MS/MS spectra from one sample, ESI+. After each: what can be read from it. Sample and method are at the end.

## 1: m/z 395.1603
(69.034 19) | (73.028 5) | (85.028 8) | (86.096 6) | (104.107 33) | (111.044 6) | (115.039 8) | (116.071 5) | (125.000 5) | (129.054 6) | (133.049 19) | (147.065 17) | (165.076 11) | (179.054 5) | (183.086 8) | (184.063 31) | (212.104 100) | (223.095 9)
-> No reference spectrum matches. Formula: undetermined. By mass alone: 104.107 C5H14NO+, 86.096 C5H12N+, 73.028 C3H5O2+. Commonly read as 104.107 (choline), though other structures fit. RT 1.4 min.

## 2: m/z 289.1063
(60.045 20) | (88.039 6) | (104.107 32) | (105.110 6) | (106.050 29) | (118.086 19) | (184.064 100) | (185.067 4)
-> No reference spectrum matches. Formula: undetermined. By mass alone: 118.086 C5H12NO2+, 104.107 C5H14NO+, 88.039 C3H6NO2+, 60.045 C2H6NO+. Commonly read as 104.107 (choline), though other structures fit. RT 1.4 min.

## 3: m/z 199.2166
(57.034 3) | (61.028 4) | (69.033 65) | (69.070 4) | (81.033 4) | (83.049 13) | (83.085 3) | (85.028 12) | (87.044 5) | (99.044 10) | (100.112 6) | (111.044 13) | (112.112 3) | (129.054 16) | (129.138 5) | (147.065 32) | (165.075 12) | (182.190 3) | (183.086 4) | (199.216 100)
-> Ion formula probably C12H27N2+. Some main peaks are unassigned, so the spectrum may be mixed. RT 1.4 min.

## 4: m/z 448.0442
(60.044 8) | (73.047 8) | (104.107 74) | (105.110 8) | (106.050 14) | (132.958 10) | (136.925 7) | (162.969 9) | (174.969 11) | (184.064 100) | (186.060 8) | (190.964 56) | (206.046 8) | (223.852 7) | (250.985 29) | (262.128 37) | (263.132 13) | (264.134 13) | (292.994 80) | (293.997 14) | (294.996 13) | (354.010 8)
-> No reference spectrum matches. Formula: undetermined. By mass alone: 104.107 C5H14NO+, 60.044 C2H6NO+. Commonly read as 104.107 (choline), though other structures fit. RT 1.4 min.

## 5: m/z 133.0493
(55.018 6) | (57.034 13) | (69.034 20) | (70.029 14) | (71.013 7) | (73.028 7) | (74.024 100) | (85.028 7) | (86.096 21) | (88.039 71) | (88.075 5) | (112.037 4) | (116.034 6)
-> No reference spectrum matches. Formula: undetermined. Mass differences fit CH2O2 + H2O to 69.034. By mass alone: 88.039 C3H6NO2+, 74.024 C2H4NO2+, 73.028 C3H5O2+, 71.013 C3H3O2+, 70.029 C3H4NO+, 57.034 C3H5O+, 55.018 C3H3O+. RT 1.4 min.

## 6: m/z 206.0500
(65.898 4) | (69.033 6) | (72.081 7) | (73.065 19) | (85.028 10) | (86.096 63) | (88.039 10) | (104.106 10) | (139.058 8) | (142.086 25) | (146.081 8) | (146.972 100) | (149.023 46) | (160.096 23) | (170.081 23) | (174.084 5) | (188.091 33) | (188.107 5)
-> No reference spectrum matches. Formula: undetermined. By mass alone: 146.081 C6H12NO3+, 88.039 C3H6NO2+, 86.096 C5H12N+, 72.081 C4H10N+. Commonly read as 86.096 (leucine or isoleucine immonium), though other structures fit. RT 1.4 min.

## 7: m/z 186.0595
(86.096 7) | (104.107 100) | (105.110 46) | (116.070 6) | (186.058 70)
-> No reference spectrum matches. Formula: undetermined. By mass alone: 116.070 C5H10NO2+. RT 1.4 min.

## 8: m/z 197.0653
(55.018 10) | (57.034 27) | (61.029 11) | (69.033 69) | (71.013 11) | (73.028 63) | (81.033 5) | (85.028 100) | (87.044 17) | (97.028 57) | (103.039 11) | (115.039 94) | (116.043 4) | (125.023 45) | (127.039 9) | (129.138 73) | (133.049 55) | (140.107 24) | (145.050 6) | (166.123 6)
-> Likely Gluconic acid, O=C(O)C(O)C(O)C(O)C(O)CO or a close isomer (C6H12O7, [M+H]+). Class: Organooxygen compounds. RT 1.4 min.
Peak assignments: 133.049 C5H9O4+; 125.023 C6H5O3+; 115.039 C5H7O3+; 103.039 C4H7O3+; 97.028 C5H5O2+; 87.044 C4H7O2+; 85.028 C4H5O2+; 81.033 C5H5O+; 73.028 C3H5O2+; 71.013 C3H3O2+; 69.033 C4H5O+; 61.029 C2H5O2+; 57.034 C3H5O+; 55.018 C3H3O+
Ranked candidates for C6H12O7 [M+H]+: Gluconic acid, O=C(O)C(O)C(O)C(O)C(O)CO: 0.81; none of these: 0.19

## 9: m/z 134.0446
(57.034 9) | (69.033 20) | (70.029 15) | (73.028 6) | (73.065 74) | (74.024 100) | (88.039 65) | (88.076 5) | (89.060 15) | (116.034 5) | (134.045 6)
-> [M+H]+ of C4H7NO4, probably Aspartic acid, NC(CC(=O)O)C(=O)O. RT 1.4 min.
Peak assignments: 134.045 C4H8NO4+ precursor; 116.034 C4H6NO3+; 88.039 C3H6NO2+; 74.024 C2H4NO2+; 73.028 C3H5O2+; 70.029 C3H4NO+; 57.034 C3H5O+
Ranked candidates for C4H7NO4 [M+H]+: Aspartic acid, NC(CC(=O)O)C(=O)O: 0.81; none of these: 0.19

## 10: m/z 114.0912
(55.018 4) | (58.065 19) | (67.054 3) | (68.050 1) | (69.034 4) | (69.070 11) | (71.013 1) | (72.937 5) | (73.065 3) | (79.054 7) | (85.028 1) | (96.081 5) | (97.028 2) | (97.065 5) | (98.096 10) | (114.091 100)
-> C6H12NO+; most likely C6H11NO as [M+H]+. No structure assigned. RT 1.5 min.
Peak assignments: 114.091 C6H12NO+ precursor; 97.065 C6H9O+; 96.081 C6H10N+; 79.054 C6H7+; 73.065 C4H9O+; 69.070 C5H9+; 69.034 C4H5O+; 68.050 C4H6N+; 67.054 C5H7+; 58.065 C3H8N+; 55.018 C3H3O+
Ranked candidates: Aminocaproic acid, NCCCCCC(=O)O as [M+H-H2O]+: 0.06; Caprolactam, OC1=NCCCCC1 as [M+H]+: 0.05; none of these: 0.89

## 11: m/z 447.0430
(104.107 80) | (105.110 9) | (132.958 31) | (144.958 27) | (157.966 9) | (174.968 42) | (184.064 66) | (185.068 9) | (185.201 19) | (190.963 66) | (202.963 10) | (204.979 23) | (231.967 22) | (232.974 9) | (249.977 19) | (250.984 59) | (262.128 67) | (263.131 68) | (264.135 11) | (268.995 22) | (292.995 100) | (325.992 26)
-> Reads as inorganic or metal-containing ion. RT 1.5 min.

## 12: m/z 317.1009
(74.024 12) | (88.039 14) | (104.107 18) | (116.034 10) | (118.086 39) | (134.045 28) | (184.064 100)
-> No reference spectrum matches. Formula: undetermined. By mass alone: 118.086 C5H12NO2+, 104.107 C5H14NO+, 88.039 C3H6NO2+, 74.024 C2H4NO2+. Commonly read as 104.107 (choline), though other structures fit. RT 1.4 min.

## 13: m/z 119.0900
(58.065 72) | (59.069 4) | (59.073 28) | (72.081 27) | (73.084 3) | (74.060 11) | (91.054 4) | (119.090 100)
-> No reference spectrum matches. Formula: undetermined. RT 1.4 min.

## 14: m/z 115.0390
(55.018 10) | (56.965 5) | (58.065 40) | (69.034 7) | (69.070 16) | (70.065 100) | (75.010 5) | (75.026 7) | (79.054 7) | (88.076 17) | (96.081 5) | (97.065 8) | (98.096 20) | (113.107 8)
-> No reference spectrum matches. Formula: undetermined. By mass alone: 55.018 C3H3O+. RT 1.5 min.

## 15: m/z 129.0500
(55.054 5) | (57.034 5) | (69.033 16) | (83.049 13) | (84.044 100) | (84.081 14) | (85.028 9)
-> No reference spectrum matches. Formula: undetermined. By mass alone: 55.054 C4H7+. RT 1.4 min.

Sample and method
The study covers: Bacteria, Fungi
MS platform: Q Exactive Plus
Preparation in this study: Wood shavings (20 mg) extracted in 50/50 methanol/water overnight; swabs extracted in ethanol; dried and reconstituted in 5% acetonitrile/water with 0.1% formic acid; reverse phase LC-MS/MS on Q Exactive Plus.
Extract: ethanol swab extract
Material: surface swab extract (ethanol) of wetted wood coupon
Method: reverse phase LC-MS/MS, Q Exactive Plus
Title: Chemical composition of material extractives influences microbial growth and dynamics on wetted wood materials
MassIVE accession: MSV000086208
